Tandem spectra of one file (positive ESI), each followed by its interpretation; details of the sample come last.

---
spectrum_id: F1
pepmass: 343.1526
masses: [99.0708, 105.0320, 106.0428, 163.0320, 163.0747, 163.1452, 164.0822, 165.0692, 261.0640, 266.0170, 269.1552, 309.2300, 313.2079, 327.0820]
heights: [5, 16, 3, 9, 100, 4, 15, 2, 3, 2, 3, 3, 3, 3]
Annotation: [M+H]+ of C20H22O5; best candidate, uncertain: Di(propylene glycol) dibenzoate, CC(COCC(C)OC(=O)c1ccccc1)OC(=O)c1ccccc1. Estimated probability 0.60. Retention 4.8 min.
Fragment ions: 105.0320 = C7H5O+; 163.0747 = C10H11O2+
Ranked candidates for C20H22O5 [M+H]+: Di(propylene glycol) dibenzoate, CC(COCC(C)OC(=O)c1ccccc1)OC(=O)c1ccccc1 0.60; 2-(2-benzoyloxypropoxy)propyl benzoate, CC(COC(=O)c1ccccc1)OCC(C)OC(=O)c1ccccc1 0.11; 3-(3-benzoyloxypropoxy)propyl benzoate, O=C(OCCCOCCCOC(=O)c1ccccc1)c1ccccc1 0.10; 2-(1-benzoyloxypropan-2-yloxy)propyl benzoate, CC(COC(=O)c1ccccc1)OC(C)COC(=O)c1ccccc1 0.09; something else 0.10

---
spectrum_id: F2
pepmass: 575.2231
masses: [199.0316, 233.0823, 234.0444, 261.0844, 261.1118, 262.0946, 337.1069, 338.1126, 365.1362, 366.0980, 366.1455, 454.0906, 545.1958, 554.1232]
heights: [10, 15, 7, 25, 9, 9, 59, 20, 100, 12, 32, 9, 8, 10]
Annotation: C31H36NaO9+; most likely C31H36O9 as [M+Na]+. No structure assigned. A better scan would help confirm this. Estimated probability 0.73. Retention 5.1 min.
Fragment ions: 233.0823 = C13H13O4+

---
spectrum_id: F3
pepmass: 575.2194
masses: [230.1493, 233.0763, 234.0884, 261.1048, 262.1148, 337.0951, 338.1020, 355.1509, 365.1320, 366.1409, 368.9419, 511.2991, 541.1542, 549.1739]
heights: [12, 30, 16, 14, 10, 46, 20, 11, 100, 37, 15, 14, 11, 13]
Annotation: C31H36NaO9+; most likely C31H36O9 as [M+Na]+. No structure assigned. A better scan would help confirm this. Estimated probability 0.74. Retention 5.1 min.
Fragment ions: 233.0763 = C11H14NaO4+; 337.0951 = C16H17O8+

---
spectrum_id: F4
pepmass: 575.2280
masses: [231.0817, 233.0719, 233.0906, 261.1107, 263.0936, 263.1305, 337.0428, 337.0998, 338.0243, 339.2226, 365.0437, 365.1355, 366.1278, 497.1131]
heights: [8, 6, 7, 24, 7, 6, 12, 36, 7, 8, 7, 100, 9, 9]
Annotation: C31H36NaO9+; most likely C31H36O9 as [M+Na]+. No structure assigned. A better scan would help confirm this. Estimated probability 0.70. Retention 5.2 min.
Fragment ions: 263.0936 = C14H15O5+; 263.1305 = C15H19O4+

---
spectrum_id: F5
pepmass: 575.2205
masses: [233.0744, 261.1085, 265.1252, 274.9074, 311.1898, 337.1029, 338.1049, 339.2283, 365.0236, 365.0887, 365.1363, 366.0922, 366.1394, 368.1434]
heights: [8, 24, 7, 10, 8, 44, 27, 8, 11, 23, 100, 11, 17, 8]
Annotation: C31H36NaO9+; most likely C31H36O9 as [M+Na]+. No structure assigned. Estimated probability 0.73. Retention 5.2 min.
Fragment ions: 261.1085 = C13H18NaO4+; 265.1252 = C18H17O2+; 337.1029 = C18H18NaO5+; 365.0236 = C17H10NaO8+; 365.0887 = C17H17O9+

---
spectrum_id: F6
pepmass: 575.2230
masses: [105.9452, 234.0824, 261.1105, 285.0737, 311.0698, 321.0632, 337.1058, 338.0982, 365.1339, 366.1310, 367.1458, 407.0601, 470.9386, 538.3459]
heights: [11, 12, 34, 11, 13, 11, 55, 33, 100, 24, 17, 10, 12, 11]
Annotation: C31H36NaO9+; most likely C31H36O9 as [M+Na]+. No structure assigned. A better scan would help confirm this. Estimated probability 0.74. Retention 5.3 min.
Fragment ions: 321.0632 = C15H13O8+; 365.1339 = C20H22NaO5+

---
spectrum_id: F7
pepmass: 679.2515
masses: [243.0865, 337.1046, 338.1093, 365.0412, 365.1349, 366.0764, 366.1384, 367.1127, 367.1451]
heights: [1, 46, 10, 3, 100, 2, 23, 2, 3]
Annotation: Candidate ion formulas, none certain: C40H39O10+ (score 0.14, explains 100%). Retention 5.4 min.

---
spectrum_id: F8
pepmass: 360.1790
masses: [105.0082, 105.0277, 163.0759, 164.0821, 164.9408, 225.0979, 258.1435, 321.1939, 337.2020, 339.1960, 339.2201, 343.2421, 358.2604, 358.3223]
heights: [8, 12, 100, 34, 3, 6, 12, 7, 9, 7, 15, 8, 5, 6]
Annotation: Likely Di(propylene glycol) dibenzoate, CC(COCC(C)OC(=O)c1ccccc1)OC(=O)c1ccccc1 or a close isomer (C20H22O5, [M+NH4]+). Likely class: Benzene and substituted derivatives. Estimated probability 0.73. Retention 5.5 min.
Fragment ions: 163.0759 = C10H11O2+
Ranked candidates for C20H22O5 [M+NH4]+: Di(propylene glycol) dibenzoate, CC(COCC(C)OC(=O)c1ccccc1)OC(=O)c1ccccc1 0.48; 2-(2-benzoyloxypropoxy)propyl benzoate, CC(COC(=O)c1ccccc1)OCC(C)OC(=O)c1ccccc1 0.19; 2-(1-benzoyloxypropan-2-yloxy)propyl benzoate, CC(COC(=O)c1ccccc1)OC(C)COC(=O)c1ccccc1 0.09; 3-(3-benzoyloxypropoxy)propyl benzoate, O=C(OCCCOCCCOC(=O)c1ccccc1)c1ccccc1 0.06; something else 0.18

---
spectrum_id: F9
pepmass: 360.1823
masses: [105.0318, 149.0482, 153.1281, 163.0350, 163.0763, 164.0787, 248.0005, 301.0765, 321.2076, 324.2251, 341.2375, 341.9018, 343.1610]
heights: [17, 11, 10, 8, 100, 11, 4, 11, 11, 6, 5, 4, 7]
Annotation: Tentatively Di(propylene glycol) dibenzoate, CC(COCC(C)OC(=O)c1ccccc1)OC(=O)c1ccccc1 or a related isomer (C20H22O5, [M+NH4]+). A better scan would help confirm this. Estimated probability 0.59. Retention 5.6 min.
Fragment ions: 105.0318 = C7H5O+; 153.1281 = C10H17O+; 163.0763 = C10H11O2+
Ranked candidates for C20H22O5 [M+NH4]+: Di(propylene glycol) dibenzoate, CC(COCC(C)OC(=O)c1ccccc1)OC(=O)c1ccccc1 0.26; 2-(2-benzoyloxypropoxy)propyl benzoate, CC(COC(=O)c1ccccc1)OCC(C)OC(=O)c1ccccc1 0.09; 2-(1-benzoyloxypropan-2-yloxy)propyl benzoate, CC(COC(=O)c1ccccc1)OC(C)COC(=O)c1ccccc1 0.08; 3-(3-benzoyloxypropoxy)propyl benzoate, O=C(OCCCOCCCOC(=O)c1ccccc1)c1ccccc1 0.06; something else 0.51

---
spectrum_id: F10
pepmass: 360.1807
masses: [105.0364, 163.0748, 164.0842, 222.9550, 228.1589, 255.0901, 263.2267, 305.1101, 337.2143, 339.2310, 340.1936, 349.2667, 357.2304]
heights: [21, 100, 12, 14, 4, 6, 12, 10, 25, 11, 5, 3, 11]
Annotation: Tentative composition C20H26NO5+. Estimated probability 0.69. Retention 5.7 min.
Fragment ions: 163.0748 = C10H11O2+; 228.1589 = C12H22NO3+

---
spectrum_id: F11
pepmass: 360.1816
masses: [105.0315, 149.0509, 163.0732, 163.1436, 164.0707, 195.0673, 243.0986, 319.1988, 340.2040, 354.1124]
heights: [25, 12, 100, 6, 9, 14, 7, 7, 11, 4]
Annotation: Ion formula C20H26NO5+; adduct and structure open. A better scan would help confirm this. Some main peaks are unassigned, so the spectrum may be mixed. Retention 5.7 min.

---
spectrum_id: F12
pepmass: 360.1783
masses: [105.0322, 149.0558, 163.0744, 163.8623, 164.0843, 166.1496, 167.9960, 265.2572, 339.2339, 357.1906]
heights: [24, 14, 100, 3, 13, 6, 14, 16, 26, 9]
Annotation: Tentative composition C20H26NO5+. Estimated probability 0.65. Retention 5.7 min.
Fragment ions: 105.0322 = C7H5O+; 163.0744 = C10H11O2+

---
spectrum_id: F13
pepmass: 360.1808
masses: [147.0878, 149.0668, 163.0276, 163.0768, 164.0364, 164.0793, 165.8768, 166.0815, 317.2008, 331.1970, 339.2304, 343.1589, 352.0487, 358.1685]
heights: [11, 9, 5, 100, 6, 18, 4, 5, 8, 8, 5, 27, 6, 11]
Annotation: Tentative composition C20H26NO5+. A better scan would help confirm this. Estimated probability 0.86. Retention 5.7 min.
Fragment ions: 163.0768 = C10H11O2+
Ranked candidates for C20H22O5 [M+NH4]+: Di(propylene glycol) dibenzoate, CC(COCC(C)OC(=O)c1ccccc1)OC(=O)c1ccccc1 0.16; something else 0.84

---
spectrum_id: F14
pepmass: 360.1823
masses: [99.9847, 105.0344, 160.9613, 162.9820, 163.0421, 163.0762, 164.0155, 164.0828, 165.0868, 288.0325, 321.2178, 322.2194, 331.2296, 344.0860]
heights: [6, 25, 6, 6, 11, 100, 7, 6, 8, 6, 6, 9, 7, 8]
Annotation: Ion formula C20H26NO5+; adduct and structure open. A better scan would help confirm this. Estimated probability 0.91. Retention 5.8 min.
Fragment ions: 105.0344 = C7H5O+; 163.0762 = C10H11O2+
Ranked candidates for C20H22O5 [M+NH4]+: Di(propylene glycol) dibenzoate, CC(COCC(C)OC(=O)c1ccccc1)OC(=O)c1ccccc1 0.30; 2-(2-benzoyloxypropoxy)propyl benzoate, CC(COC(=O)c1ccccc1)OCC(C)OC(=O)c1ccccc1 0.04; something else 0.66

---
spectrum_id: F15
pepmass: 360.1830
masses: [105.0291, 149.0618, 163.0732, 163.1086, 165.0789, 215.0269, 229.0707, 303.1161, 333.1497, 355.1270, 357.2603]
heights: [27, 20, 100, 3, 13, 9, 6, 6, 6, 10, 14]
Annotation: Ion formula C20H26NO5+; adduct and structure open. A better scan would help confirm this. Some main peaks are unassigned, so the spectrum may be mixed. Retention 5.9 min.

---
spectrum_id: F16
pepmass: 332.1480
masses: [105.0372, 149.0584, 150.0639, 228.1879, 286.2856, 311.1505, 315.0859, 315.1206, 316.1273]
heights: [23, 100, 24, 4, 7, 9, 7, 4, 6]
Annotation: [M+NH4]+ of C18H18O5: Diethylene glycol dibenzoate, O=C(OCCOCCOC(=O)c1ccccc1)c1ccccc1. A better scan would help confirm this. Estimated probability 0.91. Retention 5.9 min.
Fragment ions: 149.0584 = C9H9O2+ (piece *CCOC(=O)c1ccccc1); 315.1206 = C18H19O5+
Ranked candidates for C18H18O5 [M+NH4]+: Diethylene glycol dibenzoate, O=C(OCCOCCOC(=O)c1ccccc1)c1ccccc1 0.91; something else 0.09

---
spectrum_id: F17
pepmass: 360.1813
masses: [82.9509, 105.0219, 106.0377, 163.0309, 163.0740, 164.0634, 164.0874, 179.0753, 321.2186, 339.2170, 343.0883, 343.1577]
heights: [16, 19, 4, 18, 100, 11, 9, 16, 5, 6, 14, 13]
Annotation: Tentatively Di(propylene glycol) dibenzoate, CC(COCC(C)OC(=O)c1ccccc1)OC(=O)c1ccccc1 or a related isomer (C20H22O5, [M+NH4]+). A better scan would help confirm this. Estimated probability 0.60. Retention 5.9 min.
Fragment ions: 163.0740 = C10H11O2+; 343.1577 = C20H23O5+
Ranked candidates for C20H22O5 [M+NH4]+: Di(propylene glycol) dibenzoate, CC(COCC(C)OC(=O)c1ccccc1)OC(=O)c1ccccc1 0.26; 2-(2-benzoyloxypropoxy)propyl benzoate, CC(COC(=O)c1ccccc1)OCC(C)OC(=O)c1ccccc1 0.09; 2-(1-benzoyloxypropan-2-yloxy)propyl benzoate, CC(COC(=O)c1ccccc1)OC(C)COC(=O)c1ccccc1 0.08; 3-(3-benzoyloxypropoxy)propyl benzoate, O=C(OCCCOCCCOC(=O)c1ccccc1)c1ccccc1 0.06; something else 0.51

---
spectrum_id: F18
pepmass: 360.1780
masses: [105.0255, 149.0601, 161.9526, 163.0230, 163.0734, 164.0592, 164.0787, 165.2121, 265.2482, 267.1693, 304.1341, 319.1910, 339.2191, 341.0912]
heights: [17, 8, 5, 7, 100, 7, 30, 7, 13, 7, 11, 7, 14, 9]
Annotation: Ion formula C20H26NO5+; adduct and structure open. A better scan would help confirm this. Some main peaks are unassigned, so the spectrum may be mixed. Retention 5.9 min.

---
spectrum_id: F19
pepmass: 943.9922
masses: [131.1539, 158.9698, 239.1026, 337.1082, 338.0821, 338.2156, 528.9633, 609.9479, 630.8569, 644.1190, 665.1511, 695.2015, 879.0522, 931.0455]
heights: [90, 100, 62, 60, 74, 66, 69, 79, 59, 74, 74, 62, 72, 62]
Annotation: Low-mass fragments fit 131.1539 C7H19N2+. Retention 6.1 min.

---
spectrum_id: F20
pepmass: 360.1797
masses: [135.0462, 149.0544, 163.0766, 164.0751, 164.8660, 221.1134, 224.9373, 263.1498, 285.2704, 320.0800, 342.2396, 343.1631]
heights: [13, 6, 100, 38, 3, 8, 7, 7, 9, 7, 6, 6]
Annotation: Tentative composition C20H26NO5+. Estimated probability 0.76. Retention 6.1 min.
Fragment ions: 163.0766 = C10H11O2+

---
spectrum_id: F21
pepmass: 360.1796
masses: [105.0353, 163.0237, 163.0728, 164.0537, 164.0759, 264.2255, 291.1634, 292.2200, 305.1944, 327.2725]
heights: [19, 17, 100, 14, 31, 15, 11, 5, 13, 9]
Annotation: Ion formula C20H26NO5+; adduct and structure open. A better scan would help confirm this. Some main peaks are unassigned, so the spectrum may be mixed. Retention 6.3 min.

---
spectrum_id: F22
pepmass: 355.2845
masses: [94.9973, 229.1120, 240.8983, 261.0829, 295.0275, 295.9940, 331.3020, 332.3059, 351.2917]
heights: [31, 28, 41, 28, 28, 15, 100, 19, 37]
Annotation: Tentative composition C21H39O4+. A better scan would help confirm this. Some main peaks are unassigned, so the spectrum may be mixed. Retention 6.4 min.

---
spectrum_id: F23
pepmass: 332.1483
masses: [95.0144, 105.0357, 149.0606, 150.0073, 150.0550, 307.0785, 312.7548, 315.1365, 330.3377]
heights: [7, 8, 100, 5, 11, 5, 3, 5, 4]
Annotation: [M+NH4]+ of C18H18O5, probably Diethylene glycol dibenzoate, O=C(OCCOCCOC(=O)c1ccccc1)c1ccccc1. Estimated probability 0.82. Retention 6.5 min.
Fragment ions: 95.0144 = C5H3O2+; 149.0606 = C9H9O2+ (piece *CCOC(=O)c1ccccc1); 150.0550 = C8H8NO2+
Ranked candidates for C18H18O5 [M+NH4]+: Diethylene glycol dibenzoate, O=C(OCCOCCOC(=O)c1ccccc1)c1ccccc1 0.82; something else 0.18

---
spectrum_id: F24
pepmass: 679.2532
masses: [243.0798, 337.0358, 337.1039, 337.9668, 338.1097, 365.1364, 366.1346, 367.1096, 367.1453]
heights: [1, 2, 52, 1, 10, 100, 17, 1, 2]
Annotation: Candidate ion formulas, none certain: C40H39O10+ (score 0.19, explains 97%). Retention 6.5 min.

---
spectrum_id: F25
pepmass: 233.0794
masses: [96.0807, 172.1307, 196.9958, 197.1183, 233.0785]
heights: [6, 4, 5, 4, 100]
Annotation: Tentative composition C11H14NaO4+. This ion alone may not settle the call. Retention 6.5 min.

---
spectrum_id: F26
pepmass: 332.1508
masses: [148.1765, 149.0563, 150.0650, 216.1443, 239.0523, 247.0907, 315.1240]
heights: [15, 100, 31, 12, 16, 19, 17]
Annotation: Tentative composition C18H22NO5+. A better scan would help confirm this. Some main peaks are unassigned, so the spectrum may be mixed. Retention 6.6 min.

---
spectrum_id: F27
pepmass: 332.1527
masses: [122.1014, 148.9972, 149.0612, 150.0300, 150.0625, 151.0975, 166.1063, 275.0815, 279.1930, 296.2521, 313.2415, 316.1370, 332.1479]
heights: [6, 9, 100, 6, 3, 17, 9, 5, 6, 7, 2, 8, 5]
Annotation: Candidate ion formulas, none certain: C11H26NO10+ (score 0.12, explains 66%). Retention 7.1 min.

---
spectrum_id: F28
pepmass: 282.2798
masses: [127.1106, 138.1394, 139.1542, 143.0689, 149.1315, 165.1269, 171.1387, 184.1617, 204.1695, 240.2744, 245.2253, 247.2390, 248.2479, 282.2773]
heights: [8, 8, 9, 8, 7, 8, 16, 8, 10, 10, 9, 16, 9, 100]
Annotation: Ion formula C18H36NO+; adduct and structure open. A better scan would help confirm this. Retention 7.2 min.

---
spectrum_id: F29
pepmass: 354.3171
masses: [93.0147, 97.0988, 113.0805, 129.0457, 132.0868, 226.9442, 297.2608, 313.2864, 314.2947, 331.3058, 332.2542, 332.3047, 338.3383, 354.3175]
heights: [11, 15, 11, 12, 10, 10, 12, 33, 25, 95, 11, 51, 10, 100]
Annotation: Low-mass fragments fit 113.0805 C4H9N4+. Retention 7.4 min.

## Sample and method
MS platform: maXis
Run type: blank
Method: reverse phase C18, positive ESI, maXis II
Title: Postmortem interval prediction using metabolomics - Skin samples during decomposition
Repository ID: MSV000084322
